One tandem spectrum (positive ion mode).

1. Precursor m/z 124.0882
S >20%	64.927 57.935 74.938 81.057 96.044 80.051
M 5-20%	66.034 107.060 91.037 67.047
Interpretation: Tentative composition C6H10N3+. A better scan would help confirm this. Much of the strong signal is not assigned to this ion. Retention 1019 s.

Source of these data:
MS platform: impact
Method: RP UPLC C18, Bruker impact II qTOF
Run type: blank
Study: qTOF data for P. camemberti grown with E. coli or P. psychrophila
Repository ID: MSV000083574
